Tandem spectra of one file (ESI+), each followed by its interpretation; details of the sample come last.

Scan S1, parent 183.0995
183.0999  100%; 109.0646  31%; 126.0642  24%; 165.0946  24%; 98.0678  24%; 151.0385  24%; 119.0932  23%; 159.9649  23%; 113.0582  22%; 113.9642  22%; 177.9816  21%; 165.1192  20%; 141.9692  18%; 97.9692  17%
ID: Tentative composition C6H11N6O+. This scan alone may not settle the call. Eluted at 107 s.

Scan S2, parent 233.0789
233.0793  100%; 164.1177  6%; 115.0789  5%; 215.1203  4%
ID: Tentative composition C11H14NaO4+. This ion alone may not settle the call. Eluted at 200 s.

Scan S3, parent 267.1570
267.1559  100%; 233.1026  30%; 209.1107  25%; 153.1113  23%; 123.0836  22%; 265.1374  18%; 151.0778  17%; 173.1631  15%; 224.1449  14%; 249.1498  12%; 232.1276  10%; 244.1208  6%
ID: Tentative composition C15H23O4+. This spectrum alone may not be enough to confirm it. Eluted at 125 s.

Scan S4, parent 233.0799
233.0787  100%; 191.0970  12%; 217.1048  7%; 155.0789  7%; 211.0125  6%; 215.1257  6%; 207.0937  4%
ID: Tentative composition C11H14NaO4+. This ion alone may not settle the call. Eluted at 186 s.

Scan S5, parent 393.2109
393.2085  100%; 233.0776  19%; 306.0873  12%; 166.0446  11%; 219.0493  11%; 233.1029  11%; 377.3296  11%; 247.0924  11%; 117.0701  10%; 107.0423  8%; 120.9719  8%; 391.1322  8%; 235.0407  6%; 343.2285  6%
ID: Composition C16H34NaO9+; not identified further. This ion alone may not settle the call. Eluted at 149 s.

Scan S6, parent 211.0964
149.0591  100% C9H9O2+ (C2H6O2 lost); 105.0340  37% C7H5O+; 105.0191  36% C3H5O4+; 193.1181  23%; 125.9885  22%; 151.1124  21%; 176.1533  21%; 188.9975  21%; 106.8797  20%; 165.1145  19%; 192.1425  19%; 105.0715  18% C8H9+; 177.1670  18%; 195.1127  16%
ID: Tentatively 2-(2-Hydroxyethoxy)ethyl benzoate, O=C(OCCOCCO)c1ccccc1 (C11H14O4, [M+H]+). Eluted at 121 s.
Candidates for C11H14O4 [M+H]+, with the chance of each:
- 2-(2-Hydroxyethoxy)ethyl benzoate, O=C(OCCOCCO)c1ccccc1, p=0.58
- something else, p=0.42

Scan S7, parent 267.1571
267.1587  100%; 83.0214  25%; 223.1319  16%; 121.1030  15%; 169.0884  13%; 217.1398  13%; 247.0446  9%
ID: Tentative composition C15H23O4+. This scan alone may not settle the call. Eluted at 174 s.

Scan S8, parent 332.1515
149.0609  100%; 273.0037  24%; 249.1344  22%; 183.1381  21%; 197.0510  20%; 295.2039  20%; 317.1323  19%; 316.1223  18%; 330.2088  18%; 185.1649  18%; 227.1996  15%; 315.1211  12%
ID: Composition C18H22NO5+; not identified further. This scan alone may not settle the call. Eluted at 120 s.

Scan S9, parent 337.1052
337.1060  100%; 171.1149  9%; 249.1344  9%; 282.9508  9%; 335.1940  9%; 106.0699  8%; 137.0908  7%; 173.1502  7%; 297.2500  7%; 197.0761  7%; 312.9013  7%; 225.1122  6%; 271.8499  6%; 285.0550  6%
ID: Tentative composition C18H18NaO5+. This ion alone may not settle the call. Eluted at 150 s.

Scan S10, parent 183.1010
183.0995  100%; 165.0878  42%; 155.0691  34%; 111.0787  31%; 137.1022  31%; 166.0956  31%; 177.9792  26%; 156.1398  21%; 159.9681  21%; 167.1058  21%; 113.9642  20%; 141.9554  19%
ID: Tentative composition C10H15O3+. This scan alone may not settle the call. Eluted at 146 s.

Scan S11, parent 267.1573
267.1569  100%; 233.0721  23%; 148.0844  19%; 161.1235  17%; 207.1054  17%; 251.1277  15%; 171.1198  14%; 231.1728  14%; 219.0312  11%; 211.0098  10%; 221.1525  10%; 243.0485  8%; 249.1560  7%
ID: Tentative composition C15H23O4+. This scan alone may not settle the call. Eluted at 164 s.

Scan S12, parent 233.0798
233.0794  100% precursor; 209.0647  17%; 133.1026  13%; 161.0806  11% C7H13O4+ (C4HNa lost); 207.0597  3%
ID: Tentative composition C11H14NaO4+. This ion alone may not settle the call. Eluted at 134 s.

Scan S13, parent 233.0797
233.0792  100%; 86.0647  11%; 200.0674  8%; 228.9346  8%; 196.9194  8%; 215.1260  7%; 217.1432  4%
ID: Tentative composition C11H14NaO4+. This ion alone may not settle the call. Eluted at 126 s.

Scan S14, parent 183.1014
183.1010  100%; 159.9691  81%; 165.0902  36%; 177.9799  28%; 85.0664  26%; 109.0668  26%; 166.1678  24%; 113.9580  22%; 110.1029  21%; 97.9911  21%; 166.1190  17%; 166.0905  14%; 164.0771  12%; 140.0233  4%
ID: Tentative composition C10H15O3+. This scan alone may not settle the call. Some main peaks are unassigned, so the spectrum may be mixed. Eluted at 143 s.

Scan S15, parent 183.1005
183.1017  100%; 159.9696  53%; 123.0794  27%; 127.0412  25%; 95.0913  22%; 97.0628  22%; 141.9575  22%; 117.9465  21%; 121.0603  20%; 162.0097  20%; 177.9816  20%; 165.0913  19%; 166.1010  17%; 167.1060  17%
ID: Composition C10H15O3+; not identified further. This scan alone may not settle the call. Some main peaks are unassigned, so the spectrum may be mixed. Eluted at 104 s.

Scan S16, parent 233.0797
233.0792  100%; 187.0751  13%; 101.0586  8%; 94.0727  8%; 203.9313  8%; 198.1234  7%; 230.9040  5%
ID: Composition C11H14NaO4+; not identified further. This ion alone may not settle the call. Eluted at 114 s.

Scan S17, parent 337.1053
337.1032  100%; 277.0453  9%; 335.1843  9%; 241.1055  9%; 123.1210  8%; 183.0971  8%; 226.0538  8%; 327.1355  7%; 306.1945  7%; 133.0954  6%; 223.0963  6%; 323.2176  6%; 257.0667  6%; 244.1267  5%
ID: Composition C18H18NaO5+; not identified further. This ion alone may not settle the call. Eluted at 186 s.

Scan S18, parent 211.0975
149.0608  100% C9H9O2+ (C2H6O2 lost); 211.0963  37% precursor; 105.0320  32% C7H5O+; 148.9925  26%; 193.1514  16%; 195.1199  15%; 150.0341  15%; 177.1724  15%; 192.1039  13%; 109.0919  12%
ID: Tentatively 2-(2-Hydroxyethoxy)ethyl benzoate, O=C(OCCOCCO)c1ccccc1 (C11H14O4, [M+H]+). Eluted at 142 s.
Candidates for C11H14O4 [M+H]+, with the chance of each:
- 2-(2-Hydroxyethoxy)ethyl benzoate, O=C(OCCOCCO)c1ccccc1, p=0.62
- something else, p=0.38

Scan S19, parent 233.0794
233.0784  100% precursor; 193.0874  12% C11H13O3+ (HNaO lost); 139.0751  12% C8H11O2+ (C3H3NaO2 lost); 114.0664  11%; 193.0570  11%; 217.0759  10%
ID: Tentative composition C11H14NaO4+. This ion alone may not settle the call. Eluted at 130 s.

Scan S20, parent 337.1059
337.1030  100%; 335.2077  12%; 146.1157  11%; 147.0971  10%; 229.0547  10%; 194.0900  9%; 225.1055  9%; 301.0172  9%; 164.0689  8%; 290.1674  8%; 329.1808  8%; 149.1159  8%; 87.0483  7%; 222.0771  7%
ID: Tentative composition C18H18NaO5+. This ion alone may not settle the call. Eluted at 183 s.

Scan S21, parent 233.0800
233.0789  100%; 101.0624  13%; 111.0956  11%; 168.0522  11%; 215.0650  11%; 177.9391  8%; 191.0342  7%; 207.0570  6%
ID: Tentative composition C11H14NaO4+. This ion alone may not settle the call. Eluted at 131 s.

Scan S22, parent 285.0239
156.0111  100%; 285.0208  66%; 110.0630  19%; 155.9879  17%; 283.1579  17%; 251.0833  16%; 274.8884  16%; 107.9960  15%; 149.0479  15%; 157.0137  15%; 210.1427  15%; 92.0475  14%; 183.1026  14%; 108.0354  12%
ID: Composition C10H10ClN4O2S+; not identified further. This scan alone may not settle the call. Eluted at 163 s.

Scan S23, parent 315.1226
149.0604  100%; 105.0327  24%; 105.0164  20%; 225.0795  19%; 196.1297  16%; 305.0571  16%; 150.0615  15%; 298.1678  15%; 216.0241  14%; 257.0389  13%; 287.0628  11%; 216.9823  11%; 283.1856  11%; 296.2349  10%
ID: Likely Diethylene glycol dibenzoate, O=C(OCCOCCOC(=O)c1ccccc1)c1ccccc1 (C18H18O5, [M+H]+). Eluted at 122 s.

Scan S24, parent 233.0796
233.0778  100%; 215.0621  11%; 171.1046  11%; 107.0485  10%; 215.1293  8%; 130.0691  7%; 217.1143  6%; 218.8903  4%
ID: Tentative composition C11H14NaO4+. This ion alone may not settle the call. Eluted at 112 s.

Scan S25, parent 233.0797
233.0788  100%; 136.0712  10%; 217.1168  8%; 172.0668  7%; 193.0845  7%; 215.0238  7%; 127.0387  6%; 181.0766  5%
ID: Tentative composition C11H14NaO4+. This ion alone may not settle the call. Eluted at 204 s.

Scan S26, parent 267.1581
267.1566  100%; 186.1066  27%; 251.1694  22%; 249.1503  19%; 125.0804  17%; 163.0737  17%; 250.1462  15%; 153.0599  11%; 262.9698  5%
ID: Composition C15H23O4+; not identified further. This scan alone may not settle the call. Eluted at 192 s.

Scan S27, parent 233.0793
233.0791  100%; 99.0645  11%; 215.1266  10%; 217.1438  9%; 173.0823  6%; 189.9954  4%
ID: Tentative composition C11H14NaO4+. This ion alone may not settle the call. Eluted at 141 s.

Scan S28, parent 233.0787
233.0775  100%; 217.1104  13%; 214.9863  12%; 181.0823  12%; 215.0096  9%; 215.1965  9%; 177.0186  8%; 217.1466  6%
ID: Tentative composition C11H14NaO4+. This ion alone may not settle the call. Eluted at 97 s.

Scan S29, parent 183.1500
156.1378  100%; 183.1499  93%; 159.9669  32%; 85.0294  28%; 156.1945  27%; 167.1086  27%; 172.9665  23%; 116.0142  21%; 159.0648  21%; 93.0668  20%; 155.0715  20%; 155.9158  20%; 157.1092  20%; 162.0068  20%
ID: Composition C10H19N2O+; not identified further. This scan alone may not settle the call. Eluted at 196 s.

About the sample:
Organism or sample type: Homo sapiens
MS platform: maXis
Clinical group: healthy
Time: Week 11
Material: skin swab, lower back
Method: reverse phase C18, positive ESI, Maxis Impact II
Title: Lululemon clothes study
